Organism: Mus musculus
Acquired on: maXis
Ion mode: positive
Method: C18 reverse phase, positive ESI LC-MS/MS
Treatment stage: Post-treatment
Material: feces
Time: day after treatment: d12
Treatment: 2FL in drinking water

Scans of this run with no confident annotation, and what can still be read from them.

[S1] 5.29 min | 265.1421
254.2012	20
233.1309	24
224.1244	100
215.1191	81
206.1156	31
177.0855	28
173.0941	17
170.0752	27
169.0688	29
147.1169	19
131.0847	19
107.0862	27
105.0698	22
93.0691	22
By mass alone: 147.1169 C11H15+, 131.0847 C10H11+, 107.0862 C8H11+, 105.0698 C8H9+, 93.0691 C7H9+. Formula: undetermined. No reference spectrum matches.

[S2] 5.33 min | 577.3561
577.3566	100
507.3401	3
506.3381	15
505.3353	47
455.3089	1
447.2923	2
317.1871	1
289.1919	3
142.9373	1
Ion formula C40H46N2Na+; adduct and structure open. Another ion of the same compound would help confirm this.

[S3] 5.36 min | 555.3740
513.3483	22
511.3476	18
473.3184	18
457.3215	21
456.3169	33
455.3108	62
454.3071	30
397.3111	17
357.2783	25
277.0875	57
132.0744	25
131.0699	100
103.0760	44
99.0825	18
Ion formula probably C40H47N2+. Another ion of the same compound would help confirm this. Much of the strong signal is not assigned to this ion.

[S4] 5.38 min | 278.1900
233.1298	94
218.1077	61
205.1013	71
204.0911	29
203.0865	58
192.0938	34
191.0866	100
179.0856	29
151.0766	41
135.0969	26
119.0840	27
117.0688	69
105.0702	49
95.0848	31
Ion formula C20H24N+; adduct and structure open. Much of the strong signal is not assigned to this ion.

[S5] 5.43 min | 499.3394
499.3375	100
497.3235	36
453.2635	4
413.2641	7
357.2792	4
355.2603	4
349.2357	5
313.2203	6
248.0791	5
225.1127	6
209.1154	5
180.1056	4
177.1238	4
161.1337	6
Ion formula probably C24H52O8P+. This spectrum alone may not be enough to confirm it.

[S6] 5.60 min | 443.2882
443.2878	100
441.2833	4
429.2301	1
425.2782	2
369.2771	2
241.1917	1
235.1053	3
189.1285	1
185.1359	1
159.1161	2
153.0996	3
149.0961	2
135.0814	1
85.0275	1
Precursor loses H2O to 425.2782. By mass alone: 159.1161 C12H15+. Formula: undetermined. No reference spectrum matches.

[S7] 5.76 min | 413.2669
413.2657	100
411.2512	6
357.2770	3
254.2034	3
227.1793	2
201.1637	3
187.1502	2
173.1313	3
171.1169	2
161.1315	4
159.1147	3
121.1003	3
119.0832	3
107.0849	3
Ion formula C24H38NaO4+; adduct and structure open. Estimated probability 1.00.
Assigned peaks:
413.2657 precursor
254.2034 C19H26+•
227.1793 C17H23+ loss of C7H15NaO4
201.1637 C15H21+
173.1313 C13H17+
171.1169 C13H15+
161.1315 C12H17+
121.1003 C9H13+
107.0849 C8H11+

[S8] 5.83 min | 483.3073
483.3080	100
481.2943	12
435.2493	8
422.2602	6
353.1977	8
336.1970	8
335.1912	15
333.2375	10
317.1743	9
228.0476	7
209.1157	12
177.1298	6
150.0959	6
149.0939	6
Formula: undetermined. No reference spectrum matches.

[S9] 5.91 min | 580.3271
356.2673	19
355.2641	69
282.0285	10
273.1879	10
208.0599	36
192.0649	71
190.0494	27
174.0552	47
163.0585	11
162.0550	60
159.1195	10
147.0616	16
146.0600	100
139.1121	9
By mass alone: 139.1121 C9H15O+. Formula: undetermined. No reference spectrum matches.

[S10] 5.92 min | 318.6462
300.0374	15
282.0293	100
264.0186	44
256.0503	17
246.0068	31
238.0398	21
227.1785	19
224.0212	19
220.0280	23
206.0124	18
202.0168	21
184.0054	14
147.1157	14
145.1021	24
Formula: undetermined. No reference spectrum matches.

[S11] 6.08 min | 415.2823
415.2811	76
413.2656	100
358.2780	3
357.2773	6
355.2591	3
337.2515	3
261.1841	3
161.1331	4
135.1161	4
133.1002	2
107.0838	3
Ion formula C24H40NaO4+; adduct and structure open.

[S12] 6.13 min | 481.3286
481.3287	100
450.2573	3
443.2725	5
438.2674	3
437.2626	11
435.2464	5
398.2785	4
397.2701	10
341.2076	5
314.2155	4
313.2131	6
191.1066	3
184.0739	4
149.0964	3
By mass alone: 149.0964 C10H13O+. Tentative formulas, best first: C26H45N2O6+ (55% of fragment height). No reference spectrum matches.

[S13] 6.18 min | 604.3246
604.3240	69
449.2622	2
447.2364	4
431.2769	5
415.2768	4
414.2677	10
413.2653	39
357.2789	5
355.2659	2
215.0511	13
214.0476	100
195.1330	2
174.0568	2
Ion formula probably C34H47NNaO7+. Estimated probability 0.64.
Assigned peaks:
604.3240 precursor
413.2653 C24H38NaO4+ loss of C10H9NO3
357.2789 C24H37O2+
214.0476 C10H9NNaO3+
Ranked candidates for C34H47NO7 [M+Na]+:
CC(CCC(=O)O)C1CCC2C3C(O)CC4CC(OC(=O)CC5C(=O)Nc6ccccc65)CCC4(C)C3CC(O)C12C (in silico), p=23%
something else, p=77%

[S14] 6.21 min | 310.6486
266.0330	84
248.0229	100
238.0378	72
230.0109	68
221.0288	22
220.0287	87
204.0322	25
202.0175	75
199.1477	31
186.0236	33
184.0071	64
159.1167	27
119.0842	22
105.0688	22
Formula: undetermined. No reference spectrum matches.

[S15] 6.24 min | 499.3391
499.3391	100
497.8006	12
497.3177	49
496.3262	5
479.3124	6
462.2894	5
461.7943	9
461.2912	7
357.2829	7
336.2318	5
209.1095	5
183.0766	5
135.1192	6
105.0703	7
Ion formula probably C24H52O8P+. This spectrum alone may not be enough to confirm it.

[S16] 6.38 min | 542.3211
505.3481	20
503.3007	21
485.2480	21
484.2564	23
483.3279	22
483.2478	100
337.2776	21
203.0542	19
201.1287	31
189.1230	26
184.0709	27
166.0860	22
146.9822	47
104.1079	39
C26H50NNaO7P+; most likely C26H50NO7P as [M+Na]+. No structure assigned. This scan alone may not settle the call. Estimated probability 0.92.
Assigned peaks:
483.2478 C23H41NaO7P+ loss of C3H9N
337.2776 C24H35N+•
166.0860 C9H12NO2+
146.9822 C2H5NaO4P+
104.1079 C5H14NO+

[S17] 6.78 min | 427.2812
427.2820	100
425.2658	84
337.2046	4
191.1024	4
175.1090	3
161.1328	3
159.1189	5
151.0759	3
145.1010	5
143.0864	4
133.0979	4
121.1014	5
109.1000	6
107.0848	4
Ion formula C25H40NaO4+; adduct and structure open. Another ion of the same compound would help confirm this.

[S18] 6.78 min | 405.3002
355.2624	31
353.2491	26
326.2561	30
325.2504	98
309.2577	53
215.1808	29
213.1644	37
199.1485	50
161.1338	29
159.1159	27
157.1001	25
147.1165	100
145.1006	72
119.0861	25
Tentatively methyl (3alpha)-3-hydroxy-12-oxocholan-24-oate, COC(=O)CCC(C)C1CCC2C3CCC4CC(O)CCC4(C)C3CC(=O)C12C (C25H40O4, [M+H]+). Estimated probability 0.59.
Assigned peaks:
355.2624 C24H35O2+ loss of CH6O2
353.2491 C24H33O2+ loss of CH8O2
325.2504 C23H33O+ loss of C2H8O3
309.2577 C23H33+ loss of C2H8O4
213.1644 C16H21+ loss of C9H20O4
199.1485 C15H19+
159.1159 C12H15+
157.1001 C12H13+
147.1165 C11H15+
145.1006 C11H13+
119.0861 C9H11+
Ranked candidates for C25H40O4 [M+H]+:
methyl (3alpha)-3-hydroxy-12-oxocholan-24-oate, COC(=O)CCC(C)C1CCC2C3CCC4CC(O)CCC4(C)C3CC(=O)C12C, p=59%
7b-Hydroxy-3-oxo-5b-cholan-24-oate, COC(=O)CCC(C)C1CCC2C3C(O)CC4CC(=O)CCC4(C)C3CCC12C, p=7%
COC(=O)CCC(C)C1CCC2C3CCC4CCCCC4(C)C3C(O)C(=O)C12C, p=7%
COC1CCC2(C)C(CCC3C2CC(=O)C2(C)C(C(C)CCC(=O)O)CCC32)C1, p=3%
something else, p=24%

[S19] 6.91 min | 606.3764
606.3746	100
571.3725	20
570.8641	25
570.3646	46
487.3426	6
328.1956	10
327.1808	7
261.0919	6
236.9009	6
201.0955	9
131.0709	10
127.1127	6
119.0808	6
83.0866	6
By mass alone: 131.0709 C6H11O3+, 127.1127 C8H15O+, 119.0808 C4H11N2O2+. Formula: undetermined. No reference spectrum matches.

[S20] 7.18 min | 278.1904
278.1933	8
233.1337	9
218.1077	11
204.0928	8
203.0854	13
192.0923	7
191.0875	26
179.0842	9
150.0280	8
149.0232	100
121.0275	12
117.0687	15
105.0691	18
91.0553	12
Ion formula C20H24N+; adduct and structure open. This scan alone may not settle the call. Much of the strong signal is not assigned to this ion.

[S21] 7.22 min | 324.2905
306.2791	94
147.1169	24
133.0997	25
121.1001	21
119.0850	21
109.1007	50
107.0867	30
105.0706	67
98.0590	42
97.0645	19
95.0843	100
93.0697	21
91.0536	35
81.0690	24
Ion formula C20H38NO2+; adduct and structure open. Estimated probability 1.00.
Assigned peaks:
306.2791 C20H36NO+ loss of H2O
147.1169 C11H15+ loss of C9H23NO2
121.1001 C9H13+
119.0850 C9H11+
109.1007 C8H13+
105.0706 C8H9+
98.0590 C5H8NO+
97.0645 C6H9O+
93.0697 C7H9+
91.0536 C7H7+
81.0690 C6H9+

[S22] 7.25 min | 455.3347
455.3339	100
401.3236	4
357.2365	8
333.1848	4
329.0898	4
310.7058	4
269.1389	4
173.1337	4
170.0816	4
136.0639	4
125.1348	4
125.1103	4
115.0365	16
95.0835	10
Ion formula probably C24H48NaO6+.

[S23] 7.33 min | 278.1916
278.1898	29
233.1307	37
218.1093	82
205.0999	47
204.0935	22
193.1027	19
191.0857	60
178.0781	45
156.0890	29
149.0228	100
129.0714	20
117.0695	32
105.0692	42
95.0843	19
Ion formula C20H24N+; adduct and structure open. Much of the strong signal is not assigned to this ion.

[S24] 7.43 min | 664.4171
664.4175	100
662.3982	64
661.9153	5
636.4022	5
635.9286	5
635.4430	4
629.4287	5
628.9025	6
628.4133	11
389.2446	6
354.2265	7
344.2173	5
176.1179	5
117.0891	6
Formula: undetermined. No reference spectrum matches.

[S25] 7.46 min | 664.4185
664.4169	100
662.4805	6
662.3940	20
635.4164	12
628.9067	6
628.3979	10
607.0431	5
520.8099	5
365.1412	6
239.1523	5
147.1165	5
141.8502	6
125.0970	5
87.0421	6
Precursor loses 2 H2O to 628.3979. By mass alone: 147.1165 C11H15+, 125.0970 C8H13O+. Formula: undetermined. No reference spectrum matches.

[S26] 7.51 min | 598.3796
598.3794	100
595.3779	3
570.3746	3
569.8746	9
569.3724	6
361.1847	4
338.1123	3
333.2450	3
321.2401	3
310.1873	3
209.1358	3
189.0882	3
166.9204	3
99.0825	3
Formula: undetermined. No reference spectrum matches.

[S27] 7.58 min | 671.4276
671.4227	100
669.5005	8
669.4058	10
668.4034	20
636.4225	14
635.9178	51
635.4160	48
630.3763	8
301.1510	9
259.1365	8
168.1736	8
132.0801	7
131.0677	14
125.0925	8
By mass alone: 168.1736 C11H22N+, 132.0801 C9H10N+. Formula: undetermined. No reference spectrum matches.

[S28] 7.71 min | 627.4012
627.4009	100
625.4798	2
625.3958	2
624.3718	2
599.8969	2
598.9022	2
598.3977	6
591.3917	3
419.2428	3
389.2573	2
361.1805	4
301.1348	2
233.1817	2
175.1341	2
Formula: undetermined. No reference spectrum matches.

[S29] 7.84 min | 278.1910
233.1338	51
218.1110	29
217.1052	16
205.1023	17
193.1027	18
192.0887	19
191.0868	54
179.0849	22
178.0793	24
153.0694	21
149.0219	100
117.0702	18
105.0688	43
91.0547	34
Ion formula C20H24N+; adduct and structure open. This scan alone may not settle the call.
